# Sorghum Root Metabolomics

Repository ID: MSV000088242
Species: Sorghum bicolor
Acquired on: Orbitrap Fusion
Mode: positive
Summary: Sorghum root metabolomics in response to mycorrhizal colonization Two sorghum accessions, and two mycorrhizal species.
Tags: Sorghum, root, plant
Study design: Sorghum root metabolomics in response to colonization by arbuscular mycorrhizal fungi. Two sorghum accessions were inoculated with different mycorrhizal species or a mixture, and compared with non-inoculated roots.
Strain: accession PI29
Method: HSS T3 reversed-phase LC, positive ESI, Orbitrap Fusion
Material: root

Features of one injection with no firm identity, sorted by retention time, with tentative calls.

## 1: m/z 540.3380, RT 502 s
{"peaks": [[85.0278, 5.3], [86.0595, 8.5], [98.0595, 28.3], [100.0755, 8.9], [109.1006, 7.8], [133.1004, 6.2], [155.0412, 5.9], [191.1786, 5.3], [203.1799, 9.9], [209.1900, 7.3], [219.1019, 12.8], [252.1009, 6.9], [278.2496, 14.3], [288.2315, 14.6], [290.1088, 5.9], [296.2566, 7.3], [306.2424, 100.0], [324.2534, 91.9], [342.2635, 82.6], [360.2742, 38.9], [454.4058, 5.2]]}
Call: Ion formula probably C25H50NO11+.

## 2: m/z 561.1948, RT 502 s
{"peaks": [[91.9106, 5.4], [131.0486, 96.3, "C9H7O+"], [161.0592, 16.5, "C10H9O2+"], [163.0749, 50.1, "C10H11O2+"], [185.0568, 100.0, "C10H10NaO2+"], [190.9238, 5.5], [198.0652, 5.4], [202.0600, 13.6, "C10H11NaO3+•"], [203.0520, 37.1, "C6H12NaO6+"], [219.0626, 21.6, "C10H12NaO4+"], [318.3743, 5.8], [364.1143, 12.4, "C18H20O8+•"], [381.1300, 27.2, "C20H22NaO6+"], [383.1475, 12.0, "C22H23O6+"], [433.0498, 5.8], [544.1000, 6.1], [561.1942, 65.0, "C26H34NaO12+ precursor"]]}
Call: Tentatively COc1cc(C(O)C(CO)Oc2ccc(C=CCOC3OC(CO)C(O)C(O)C3O)cc2OC)ccc1O or a related isomer (C26H34O12, [M+Na]+).
Candidates for C26H34O12 [M+Na]+, with the chance of each: COc1cc(C(O)C(CO)Oc2ccc(C=CCOC3OC(CO)C(O)C(O)C3O)cc2OC)ccc1O (14%) | COc1cc(C(OC2OC(CO)C(O)C(O)C2O)C(CO)Oc2ccc(C=CCO)cc2OC)ccc1O (5%) | not listed (81%)

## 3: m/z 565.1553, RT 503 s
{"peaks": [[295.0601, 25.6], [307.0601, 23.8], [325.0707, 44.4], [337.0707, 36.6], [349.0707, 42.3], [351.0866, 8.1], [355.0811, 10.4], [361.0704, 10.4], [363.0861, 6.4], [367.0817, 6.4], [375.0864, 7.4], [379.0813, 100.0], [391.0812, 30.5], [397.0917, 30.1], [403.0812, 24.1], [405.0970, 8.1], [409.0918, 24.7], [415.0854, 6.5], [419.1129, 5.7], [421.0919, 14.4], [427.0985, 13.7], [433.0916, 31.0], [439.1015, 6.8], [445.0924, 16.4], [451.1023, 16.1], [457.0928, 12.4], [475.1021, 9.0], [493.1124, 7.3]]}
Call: The ion is C26H29O14+.

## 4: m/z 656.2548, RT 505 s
{"peaks": [[106.8921, 3.2], [149.0592, 16.6, "C9H9O2+"], [153.0904, 4.5, "C9H13O2+"], [163.0384, 7.5, "C9H7O3+"], [177.0541, 20.4, "C10H9O3+"], [181.0855, 21.2, "C10H13O3+"], [182.0933, 5.2], [188.0913, 4.9, "C8H14NO4+"], [191.0696, 7.6, "C11H11O3+"], [192.0774, 6.7], [193.0854, 8.4, "C11H13O3+"], [195.0656, 6.5], [206.1027, 5.5], [209.0802, 31.1, "C11H13O4+"], [210.0884, 5.9], [223.0596, 100.0, "C11H11O5+"], [224.1139, 8.2], [383.1117, 9.6]]}
Call: Ion formula probably C30H42NO15+.

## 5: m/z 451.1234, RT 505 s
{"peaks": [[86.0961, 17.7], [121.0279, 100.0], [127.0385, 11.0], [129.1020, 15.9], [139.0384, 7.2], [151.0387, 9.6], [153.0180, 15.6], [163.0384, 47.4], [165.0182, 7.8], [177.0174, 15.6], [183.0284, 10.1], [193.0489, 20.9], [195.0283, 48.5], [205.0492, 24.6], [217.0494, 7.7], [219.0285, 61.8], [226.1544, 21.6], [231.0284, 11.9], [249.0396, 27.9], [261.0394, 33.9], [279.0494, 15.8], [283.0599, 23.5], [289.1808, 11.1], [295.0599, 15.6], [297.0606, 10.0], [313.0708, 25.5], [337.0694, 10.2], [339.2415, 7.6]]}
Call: Fragments with one fitting formula: 139.0384 C7H7O3+, 129.1020 C6H13N2O+, 127.0385 C6H7O3+, 86.0961 C5H12N+. Often a marker: 86.0961 (leucine or isoleucine immonium); isomers are possible.

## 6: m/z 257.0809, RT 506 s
{"peaks": [[119.0486, 3.6], [137.0229, 15.0, "C7H5O3+"], [147.0441, 5.5, "C9H7O2+"], [157.0646, 10.8, "C11H9O+"], [213.0539, 15.8, "C13H9O3+ (loss of C2H4O)"], [229.0865, 4.4], [239.0699, 100.0, "C15H11O3+ (loss of H2O)"], [257.0807, 25.1, "C15H13O4+ precursor"]]}
Call: The ion is C15H13O4+. A better scan would help confirm this.

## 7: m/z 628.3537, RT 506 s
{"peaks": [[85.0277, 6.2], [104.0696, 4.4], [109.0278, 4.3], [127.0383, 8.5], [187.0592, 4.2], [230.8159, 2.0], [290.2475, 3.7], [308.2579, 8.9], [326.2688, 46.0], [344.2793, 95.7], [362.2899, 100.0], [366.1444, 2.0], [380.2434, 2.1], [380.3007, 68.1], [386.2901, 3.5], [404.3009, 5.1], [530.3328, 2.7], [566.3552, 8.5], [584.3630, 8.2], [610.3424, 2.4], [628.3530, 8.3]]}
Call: Ion formula probably C28H54NO14+.

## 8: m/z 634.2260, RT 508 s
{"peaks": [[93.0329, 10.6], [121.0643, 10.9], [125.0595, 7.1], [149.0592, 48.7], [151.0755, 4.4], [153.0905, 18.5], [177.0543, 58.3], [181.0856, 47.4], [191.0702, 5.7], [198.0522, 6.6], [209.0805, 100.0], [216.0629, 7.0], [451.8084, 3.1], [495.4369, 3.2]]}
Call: Fragments with one fitting formula: 153.0905 C9H13O2+, 125.0595 C7H9O2+, 121.0643 C8H9O+, 93.0329 C6H5O+.

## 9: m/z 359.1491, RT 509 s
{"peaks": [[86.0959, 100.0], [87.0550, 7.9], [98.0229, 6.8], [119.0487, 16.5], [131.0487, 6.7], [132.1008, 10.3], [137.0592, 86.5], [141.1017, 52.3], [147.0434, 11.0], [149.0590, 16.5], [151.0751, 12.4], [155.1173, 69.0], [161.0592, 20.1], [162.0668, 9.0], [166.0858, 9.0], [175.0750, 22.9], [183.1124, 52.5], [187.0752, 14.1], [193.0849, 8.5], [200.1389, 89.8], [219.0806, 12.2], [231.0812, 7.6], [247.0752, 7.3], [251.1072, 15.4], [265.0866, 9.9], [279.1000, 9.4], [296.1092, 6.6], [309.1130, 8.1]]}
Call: Fragments with one fitting formula: 166.0858 C9H12NO2+, 155.1173 C8H15N2O+, 151.0751 C9H11O2+, 141.1017 C7H13N2O+, 137.0592 C8H9O2+, 98.0229 C4H4NO2+, 87.0550 C3H7N2O+, 86.0959 C5H12N+. Often a marker: 86.0959 (leucine or isoleucine immonium); isomers are possible.

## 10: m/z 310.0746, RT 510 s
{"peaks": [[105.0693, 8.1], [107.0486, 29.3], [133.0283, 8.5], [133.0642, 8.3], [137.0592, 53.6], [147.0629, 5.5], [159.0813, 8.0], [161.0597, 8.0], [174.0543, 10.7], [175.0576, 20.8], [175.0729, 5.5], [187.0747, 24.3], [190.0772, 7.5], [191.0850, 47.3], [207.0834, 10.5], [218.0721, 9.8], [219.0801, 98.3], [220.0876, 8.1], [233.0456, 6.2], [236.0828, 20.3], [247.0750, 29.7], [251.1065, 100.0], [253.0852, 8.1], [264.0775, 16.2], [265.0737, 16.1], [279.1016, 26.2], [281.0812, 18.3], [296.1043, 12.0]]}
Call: Probably not a sample metabolite as such: calcium adduct ion, CaC16H16NO3+.

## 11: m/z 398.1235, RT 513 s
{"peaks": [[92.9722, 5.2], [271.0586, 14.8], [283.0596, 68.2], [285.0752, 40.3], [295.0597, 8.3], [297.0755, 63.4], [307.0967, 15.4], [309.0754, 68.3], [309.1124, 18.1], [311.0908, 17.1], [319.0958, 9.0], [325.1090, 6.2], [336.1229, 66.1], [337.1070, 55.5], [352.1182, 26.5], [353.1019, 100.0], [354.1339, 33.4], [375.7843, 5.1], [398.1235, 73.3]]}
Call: The ion is C21H20NO7+.

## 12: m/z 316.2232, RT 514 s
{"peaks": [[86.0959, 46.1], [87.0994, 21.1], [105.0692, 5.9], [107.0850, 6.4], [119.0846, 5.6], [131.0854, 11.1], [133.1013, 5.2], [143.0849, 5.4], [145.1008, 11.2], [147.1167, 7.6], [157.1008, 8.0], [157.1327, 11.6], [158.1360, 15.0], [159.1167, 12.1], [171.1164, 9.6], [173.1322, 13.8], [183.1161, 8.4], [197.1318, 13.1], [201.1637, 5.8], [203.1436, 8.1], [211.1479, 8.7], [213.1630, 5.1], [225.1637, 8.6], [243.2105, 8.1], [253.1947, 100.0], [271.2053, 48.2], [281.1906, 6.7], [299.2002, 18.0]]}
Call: The ion is C15H30N3O4+. A better scan would help confirm this. Some main peaks are unassigned, so the spectrum may be mixed.

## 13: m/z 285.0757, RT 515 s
{"peaks": [[88.9386, 1.5], [145.1766, 1.5], [206.0969, 1.5], [242.0572, 12.7, "C14H10O4+•"], [270.0521, 24.2, "C15H10O5+•"], [270.0822, 2.7], [285.0754, 100.0, "C16H13O5+ precursor"]]}
Call: Tentatively Acacetin, COc1ccc(-c2cc(=O)c3c(O)cc(O)cc3o2)cc1 or a related isomer (C16H12O5, [M+H]+).
Candidates for C16H12O5 [M+H]+, with the chance of each: Acacetin, COc1ccc(-c2cc(=O)c3c(O)cc(O)cc3o2)cc1 (21%) | Genkwanin, COc1cc(O)c2c(=O)cc(-c3ccc(O)cc3)oc2c1 (8%) | not listed (71%)

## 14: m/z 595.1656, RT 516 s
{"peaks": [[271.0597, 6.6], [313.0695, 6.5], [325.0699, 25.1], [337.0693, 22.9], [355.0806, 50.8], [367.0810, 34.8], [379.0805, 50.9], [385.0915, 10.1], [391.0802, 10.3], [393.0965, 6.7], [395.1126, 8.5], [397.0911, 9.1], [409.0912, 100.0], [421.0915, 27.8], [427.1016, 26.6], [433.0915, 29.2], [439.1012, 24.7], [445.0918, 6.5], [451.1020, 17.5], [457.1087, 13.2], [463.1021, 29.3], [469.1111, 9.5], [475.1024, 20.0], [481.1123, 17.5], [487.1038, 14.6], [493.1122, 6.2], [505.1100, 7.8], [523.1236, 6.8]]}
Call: The ion is C27H31O15+.

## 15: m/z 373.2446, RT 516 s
{"peaks": [[83.0599, 12.1, "C4H7N2+"], [84.0439, 9.5, "C4H6NO+"], [86.0959, 50.9, "C5H12N+"], [101.0705, 5.3, "C4H9N2O+"], [113.0699, 1.8], [129.0655, 12.1, "C5H9N2O2+"], [132.1014, 18.8, "C6H14NO2+"], [141.0653, 11.7, "C6H9N2O2+"], [152.1070, 4.8, "C9H14NO+"], [169.1330, 8.4, "C9H17N2O+"], [177.1672, 1.7], [196.1234, 3.1], [196.1442, 100.0, "C10H18N3O+"], [196.1657, 3.0], [197.1283, 60.1, "C10H17N2O2+"], [197.1489, 2.7], [201.0549, 5.2], [214.1547, 17.3, "C10H20N3O2+"], [224.1396, 9.6], [225.9990, 2.7], [242.1503, 4.0], [245.1874, 2.4], [297.7127, 1.6], [359.2248, 1.7]]}
Call: Tentatively Gln-Leu-Ile, CCC(C)C(NC(=O)C(CC(C)C)NC(=O)C(N)CCC(N)=O)C(=O)O or a related isomer (C17H32N4O5, [M+H]+).
Candidates for C17H32N4O5 [M+H]+, with the chance of each: Gln-Ile-Leu, CCC(C)C(NC(=O)C(N)CCC(N)=O)C(=O)NC(CC(C)C)C(=O)O (13%) | Gln-Leu-Leu, CC(C)CC(NC(=O)C(CC(C)C)NC(=O)C(N)CCC(N)=O)C(=O)O (12%) | Gln-Leu-Ile, CCC(C)C(NC(=O)C(CC(C)C)NC(=O)C(N)CCC(N)=O)C(=O)O (8%) | Gln-Ile-Ile, CCC(C)C(NC(=O)C(NC(=O)C(N)CCC(N)=O)C(C)CC)C(=O)O (6%) | not listed (61%)

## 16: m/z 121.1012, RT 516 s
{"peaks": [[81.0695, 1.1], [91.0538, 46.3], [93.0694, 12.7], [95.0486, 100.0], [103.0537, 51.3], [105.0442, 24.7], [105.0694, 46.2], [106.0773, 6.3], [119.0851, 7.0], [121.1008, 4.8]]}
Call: The ion is C9H13+. Some main peaks are unassigned, so the spectrum may be mixed.

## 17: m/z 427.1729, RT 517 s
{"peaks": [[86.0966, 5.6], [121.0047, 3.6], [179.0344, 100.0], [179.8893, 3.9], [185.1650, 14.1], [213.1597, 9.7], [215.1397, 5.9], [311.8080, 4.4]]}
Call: The ion is C19H32KO8+. Another ion of the same compound would help confirm this.

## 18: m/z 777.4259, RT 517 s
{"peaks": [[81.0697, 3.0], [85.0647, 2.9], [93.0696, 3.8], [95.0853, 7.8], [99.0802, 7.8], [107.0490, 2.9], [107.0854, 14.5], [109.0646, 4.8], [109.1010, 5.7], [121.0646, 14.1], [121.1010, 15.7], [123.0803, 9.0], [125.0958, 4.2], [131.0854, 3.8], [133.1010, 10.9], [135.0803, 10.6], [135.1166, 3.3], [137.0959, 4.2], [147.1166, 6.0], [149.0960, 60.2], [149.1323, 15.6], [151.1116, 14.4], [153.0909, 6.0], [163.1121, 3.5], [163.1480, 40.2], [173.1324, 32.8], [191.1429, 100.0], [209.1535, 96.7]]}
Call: Fragments with one fitting formula: 149.1323 C11H17+, 147.1166 C11H15+, 135.0803 C9H11O+, 133.1010 C10H13+, 123.0803 C8H11O+, 121.1010 C9H13+, 121.0646 C8H9O+, 109.1010 C8H13+, 107.0854 C8H11+, 99.0802 C6H11O+, 95.0853 C7H11+.

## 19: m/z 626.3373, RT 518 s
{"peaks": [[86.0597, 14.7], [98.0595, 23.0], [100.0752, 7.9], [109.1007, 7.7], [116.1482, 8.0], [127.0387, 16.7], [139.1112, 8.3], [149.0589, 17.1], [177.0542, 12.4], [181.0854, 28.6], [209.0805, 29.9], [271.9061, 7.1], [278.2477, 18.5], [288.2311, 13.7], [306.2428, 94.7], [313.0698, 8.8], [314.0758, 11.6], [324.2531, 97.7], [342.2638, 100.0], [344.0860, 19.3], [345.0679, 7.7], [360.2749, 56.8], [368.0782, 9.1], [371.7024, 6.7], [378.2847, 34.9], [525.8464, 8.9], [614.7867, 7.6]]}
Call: Fragments with one fitting formula: 139.1112 C9H15O+, 127.0387 C6H7O3+, 109.1007 C8H13+, 100.0752 C5H10NO+, 98.0595 C5H8NO+, 86.0597 C4H8NO+.
